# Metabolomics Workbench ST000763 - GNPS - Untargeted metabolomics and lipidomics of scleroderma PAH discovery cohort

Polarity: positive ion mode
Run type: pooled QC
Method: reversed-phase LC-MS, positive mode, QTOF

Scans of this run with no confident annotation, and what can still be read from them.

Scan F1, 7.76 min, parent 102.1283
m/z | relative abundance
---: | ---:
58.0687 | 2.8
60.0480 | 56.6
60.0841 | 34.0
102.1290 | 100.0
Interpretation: Tentative composition C6H16N+.

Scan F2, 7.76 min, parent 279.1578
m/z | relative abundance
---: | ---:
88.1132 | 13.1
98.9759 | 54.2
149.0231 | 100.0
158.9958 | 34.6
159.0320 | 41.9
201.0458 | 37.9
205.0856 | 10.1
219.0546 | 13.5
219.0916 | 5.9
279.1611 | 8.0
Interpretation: Likely calcium adduct ion: CaC10H27N2O4+. Estimated probability 0.73.

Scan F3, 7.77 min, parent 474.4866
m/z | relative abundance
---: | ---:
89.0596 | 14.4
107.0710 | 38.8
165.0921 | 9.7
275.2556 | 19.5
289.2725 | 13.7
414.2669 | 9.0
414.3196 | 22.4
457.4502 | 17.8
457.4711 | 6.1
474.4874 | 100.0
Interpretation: Small ions: 165.0921 C10H13O2+, 107.0710 C4H11O3+, 89.0596 C4H9O2+. Possible markers: 89.0596 (polyethylene glycol unit).

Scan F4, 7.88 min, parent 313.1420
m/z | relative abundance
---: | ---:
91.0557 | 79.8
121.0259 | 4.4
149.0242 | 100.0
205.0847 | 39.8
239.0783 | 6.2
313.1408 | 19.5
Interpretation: Tentative composition C19H21O4+. This scan alone may not settle the call.

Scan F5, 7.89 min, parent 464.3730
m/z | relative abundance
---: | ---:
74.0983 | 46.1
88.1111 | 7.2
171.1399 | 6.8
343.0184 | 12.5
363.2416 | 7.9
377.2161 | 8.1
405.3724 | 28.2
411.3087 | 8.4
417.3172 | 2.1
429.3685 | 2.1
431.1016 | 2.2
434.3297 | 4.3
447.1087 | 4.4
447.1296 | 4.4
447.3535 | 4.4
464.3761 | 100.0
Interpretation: Tentative composition C28H50NO4+.

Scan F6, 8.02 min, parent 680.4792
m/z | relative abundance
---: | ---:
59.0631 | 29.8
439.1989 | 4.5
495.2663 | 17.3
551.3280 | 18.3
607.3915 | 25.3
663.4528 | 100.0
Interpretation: [M+NH4]+ of C42H63O4P, probably Tris(2,4-di-tert-butylphenyl)phosphate, CC(C)(C)c1ccc(OP(=O)(Oc2ccc(C(C)(C)C)cc2C(C)(C)C)Oc2ccc(C(C)(C)C)cc2C(C)(C)C)c(C(C)(C)C)c1. Class: Organic phosphoric acids and derivatives. Estimated probability 0.71.
Peak assignments: m/z 495.2663 C30H40O4P+; m/z 551.3280 C34H48O4P+; m/z 607.3915 C38H56O4P+ (C4H11N lost); m/z 663.4528 C42H64O4P+ (NH3 lost)
Structure candidates for C42H63O4P [M+NH4]+, most likely first: Tris(2,4-di-tert-butylphenyl)phosphate, CC(C)(C)c1ccc(OP(=O)(Oc2ccc(C(C)(C)C)cc2C(C)(C)C)Oc2ccc(C(C)(C)C)cc2C(C)(C)C)c(C(C)(C)C)c1, p=0.71; tris(3,5-ditert-butylphenyl) phosphate, CC(C)(C)c1cc(OP(=O)(Oc2cc(C(C)(C)C)cc(C(C)(C)C)c2)Oc2cc(C(C)(C)C)cc(C(C)(C)C)c2)cc(C(C)(C)C)c1, p=0.04; other, p=0.25

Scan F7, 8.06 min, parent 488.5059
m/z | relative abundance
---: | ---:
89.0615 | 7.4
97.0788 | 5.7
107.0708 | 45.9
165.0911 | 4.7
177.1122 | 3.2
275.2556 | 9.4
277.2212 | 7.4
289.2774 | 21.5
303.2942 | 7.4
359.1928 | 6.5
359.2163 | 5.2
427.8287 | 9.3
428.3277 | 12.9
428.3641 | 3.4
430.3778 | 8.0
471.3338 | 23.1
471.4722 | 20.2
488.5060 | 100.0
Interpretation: Tentative composition C30H66NO3+.

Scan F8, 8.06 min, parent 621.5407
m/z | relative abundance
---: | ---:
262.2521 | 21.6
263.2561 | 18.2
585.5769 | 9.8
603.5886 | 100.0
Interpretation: Tentative composition C39H73O5+. Much of the strong signal is not assigned to this ion.

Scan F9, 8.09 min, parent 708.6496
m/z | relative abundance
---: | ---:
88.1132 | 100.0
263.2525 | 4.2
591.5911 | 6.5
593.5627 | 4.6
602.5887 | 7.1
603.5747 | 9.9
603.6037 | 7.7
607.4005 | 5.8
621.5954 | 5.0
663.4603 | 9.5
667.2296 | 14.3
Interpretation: Small ions: 88.1132 C5H14N+. Formula candidates: C44H86NO5+ 0.49.

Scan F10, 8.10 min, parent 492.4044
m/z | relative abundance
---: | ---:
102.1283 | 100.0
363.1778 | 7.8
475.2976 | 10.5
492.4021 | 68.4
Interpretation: Small ions: 102.1283 C6H16N+. Formula candidates: C30H54NO4+ 0.59. If right, neutral C30H53NO4, [M+H]+.

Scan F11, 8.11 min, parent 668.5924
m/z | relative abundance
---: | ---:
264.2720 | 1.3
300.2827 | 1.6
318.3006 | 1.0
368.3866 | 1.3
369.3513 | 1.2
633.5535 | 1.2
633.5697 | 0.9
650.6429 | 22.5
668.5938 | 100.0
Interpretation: The ion is C42H79NNaO3+. Another ion of the same compound would help confirm this.

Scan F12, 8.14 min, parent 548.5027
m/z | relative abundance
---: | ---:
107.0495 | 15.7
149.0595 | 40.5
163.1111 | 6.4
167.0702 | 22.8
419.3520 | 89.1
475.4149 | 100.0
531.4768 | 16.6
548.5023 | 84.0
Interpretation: [M+NH4]+ of C35H62O3; probably Irganox 1076, CCCCCCCCCCCCCCCCCCOC(=O)CCc1cc(C(C)(C)C)c(O)c(C(C)(C)C)c1 or a near isomer. Class: Fatty Acyls. Estimated probability 0.87.
Peak assignments: m/z 107.0495 C7H7O+; m/z 149.0595 C9H9O2+; m/z 163.1111 C11H15O+; m/z 167.0702 C9H11O3+; m/z 419.3520 C27H47O3+; m/z 475.4149 C31H55O3+ (C4H11N lost); m/z 531.4768 C35H63O3+ (NH3 lost); m/z 548.5023 C35H66NO3+ precursor
Structure candidates for C35H62O3 [M+NH4]+, most likely first: Irganox 1076, CCCCCCCCCCCCCCCCCCOC(=O)CCc1cc(C(C)(C)C)c(O)c(C(C)(C)C)c1, p=0.39; octadecyl 3-(2,3-ditert-butyl-4-hydroxyphenyl)propanoate, CCCCCCCCCCCCCCCCCCOC(=O)CCc1ccc(O)c(C(C)(C)C)c1C(C)(C)C, p=0.03; other, p=0.58

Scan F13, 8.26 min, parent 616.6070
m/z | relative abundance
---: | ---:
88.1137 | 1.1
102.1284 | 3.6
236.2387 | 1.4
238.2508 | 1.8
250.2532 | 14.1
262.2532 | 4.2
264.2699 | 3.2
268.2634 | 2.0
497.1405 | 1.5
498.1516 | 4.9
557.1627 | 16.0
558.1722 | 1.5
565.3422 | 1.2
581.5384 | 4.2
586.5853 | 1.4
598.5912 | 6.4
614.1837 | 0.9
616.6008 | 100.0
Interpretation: The ion is C41H78NO2+. Class: Sphingolipids. Estimated probability 0.97.
Peak assignments: m/z 102.1284 C6H16N+; m/z 236.2387 C16H30N+; m/z 250.2532 C17H32N+; m/z 262.2532 C18H32N+; m/z 264.2699 C18H34N+; m/z 268.2634 C17H34NO+; m/z 598.5912 C41H76NO+ (H2O lost); m/z 616.6008 C41H78NO2+ precursor

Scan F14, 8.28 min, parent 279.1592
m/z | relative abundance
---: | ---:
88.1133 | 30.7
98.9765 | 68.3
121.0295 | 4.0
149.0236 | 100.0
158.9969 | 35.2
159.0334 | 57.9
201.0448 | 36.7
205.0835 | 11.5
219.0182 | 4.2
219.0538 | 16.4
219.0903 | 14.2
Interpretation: Tentative composition C16H23O4+. May be an in-source fragment. Much of the strong signal is not assigned to this ion.

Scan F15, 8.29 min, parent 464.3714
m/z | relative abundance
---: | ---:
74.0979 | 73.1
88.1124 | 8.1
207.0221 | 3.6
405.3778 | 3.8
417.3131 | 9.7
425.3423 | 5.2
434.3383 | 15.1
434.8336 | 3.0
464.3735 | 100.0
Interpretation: Tentative composition C28H50NO4+. This scan alone may not settle the call.

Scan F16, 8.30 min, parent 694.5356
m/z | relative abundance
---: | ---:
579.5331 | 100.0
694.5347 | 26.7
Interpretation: Tentative composition C37H77NO8P+. Another ion of the same compound would help confirm this.

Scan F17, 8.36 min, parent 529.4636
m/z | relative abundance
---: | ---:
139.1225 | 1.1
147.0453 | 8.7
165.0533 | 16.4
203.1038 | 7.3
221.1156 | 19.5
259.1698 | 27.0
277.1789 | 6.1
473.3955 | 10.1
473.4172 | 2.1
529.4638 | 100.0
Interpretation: Tentative composition C35H61O3+. This scan alone may not settle the call.

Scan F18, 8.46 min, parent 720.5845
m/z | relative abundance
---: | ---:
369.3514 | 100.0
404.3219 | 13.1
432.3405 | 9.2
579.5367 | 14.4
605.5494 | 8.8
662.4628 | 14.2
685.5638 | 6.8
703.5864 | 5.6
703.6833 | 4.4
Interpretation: Tentative composition C45H79NNaO4+. Another ion of the same compound would help confirm this. Estimated probability 0.66.

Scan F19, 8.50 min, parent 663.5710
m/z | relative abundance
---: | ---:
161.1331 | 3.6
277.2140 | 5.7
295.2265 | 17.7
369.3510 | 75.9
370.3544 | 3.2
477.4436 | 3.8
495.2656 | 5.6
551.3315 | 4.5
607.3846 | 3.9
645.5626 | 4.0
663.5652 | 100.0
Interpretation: Formula candidates: C40H75N2O5+ 0.27.

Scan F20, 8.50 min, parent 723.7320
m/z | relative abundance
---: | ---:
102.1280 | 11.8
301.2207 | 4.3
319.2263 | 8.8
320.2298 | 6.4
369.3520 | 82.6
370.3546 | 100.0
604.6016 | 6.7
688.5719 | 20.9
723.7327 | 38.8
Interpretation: Formula candidates: C46H95N2O3+ 0.57. If right, neutral C46H94N2O3, [M+H]+. Under C46H95N2O3+: fragment formulas: 369.3520 C27H45+, 102.1280 C6H16N+.

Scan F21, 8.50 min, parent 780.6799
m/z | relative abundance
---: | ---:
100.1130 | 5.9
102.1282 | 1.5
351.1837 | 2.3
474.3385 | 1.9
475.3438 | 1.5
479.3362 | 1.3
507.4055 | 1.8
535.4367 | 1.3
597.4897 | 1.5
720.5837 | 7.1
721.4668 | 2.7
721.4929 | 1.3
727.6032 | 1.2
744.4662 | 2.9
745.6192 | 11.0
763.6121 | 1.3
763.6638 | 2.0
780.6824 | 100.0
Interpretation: Small ions: 102.1282 C6H16N+, 100.1130 C6H14N+.

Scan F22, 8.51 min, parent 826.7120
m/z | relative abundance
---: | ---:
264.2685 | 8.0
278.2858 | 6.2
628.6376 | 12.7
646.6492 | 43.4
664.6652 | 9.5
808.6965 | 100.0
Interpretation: The ion is C49H96NO8+.

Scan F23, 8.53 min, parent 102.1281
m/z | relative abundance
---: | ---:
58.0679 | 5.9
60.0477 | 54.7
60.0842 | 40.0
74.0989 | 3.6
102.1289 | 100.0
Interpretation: Tentative composition C6H16N+.

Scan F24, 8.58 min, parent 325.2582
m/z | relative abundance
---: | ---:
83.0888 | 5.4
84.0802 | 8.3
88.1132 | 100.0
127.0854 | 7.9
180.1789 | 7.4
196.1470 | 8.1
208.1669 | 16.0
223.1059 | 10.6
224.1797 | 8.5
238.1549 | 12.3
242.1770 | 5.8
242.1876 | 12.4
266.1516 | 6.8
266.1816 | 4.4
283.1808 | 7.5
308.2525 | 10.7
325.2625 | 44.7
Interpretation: Small ions: 88.1132 C5H14N+, 84.0802 C5H10N+.

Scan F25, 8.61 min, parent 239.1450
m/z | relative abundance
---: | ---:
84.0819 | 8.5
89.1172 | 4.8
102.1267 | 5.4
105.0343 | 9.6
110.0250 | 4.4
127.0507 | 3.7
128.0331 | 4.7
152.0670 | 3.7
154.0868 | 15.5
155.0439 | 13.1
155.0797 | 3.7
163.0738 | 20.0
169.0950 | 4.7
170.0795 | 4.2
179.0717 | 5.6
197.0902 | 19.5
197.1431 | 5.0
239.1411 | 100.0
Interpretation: No confident match or formula.
